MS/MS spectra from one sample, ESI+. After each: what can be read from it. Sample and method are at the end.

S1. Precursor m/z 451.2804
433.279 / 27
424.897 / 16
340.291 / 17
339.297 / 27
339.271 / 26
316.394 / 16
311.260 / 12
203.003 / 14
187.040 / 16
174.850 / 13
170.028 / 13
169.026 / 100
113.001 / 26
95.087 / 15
Ion formula probably C22H44O7P+. This scan alone may not settle the call. Elutes at 8.6 min.

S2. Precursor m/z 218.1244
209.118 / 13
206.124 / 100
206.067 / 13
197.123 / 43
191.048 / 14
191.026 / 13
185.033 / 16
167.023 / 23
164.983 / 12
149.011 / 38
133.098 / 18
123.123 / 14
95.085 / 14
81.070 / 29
Unassigned. Elutes at 8.8 min.

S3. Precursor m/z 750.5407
750.544 / 83 (precursor)
747.577 / 18
747.491 / 9
610.528 / 12
609.530 / 18
390.277 / 18 (C20H41NO4P+)
387.285 / 20
371.181 / 8
361.272 / 39
361.238 / 10 (C22H33O4+)
315.156 / 9 (C12H28O7P+)
184.073 / 100 (C5H15NO4P+)
157.069 / 8
131.085 / 11 (C10H11+)
Ion formula probably C43H77NO7P+. Likely class: Glycerophospholipids. This scan alone may not settle the call. Elutes at 9.9 min.

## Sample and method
Mass spectrometer: maXis
Run type: pooled QC
Study: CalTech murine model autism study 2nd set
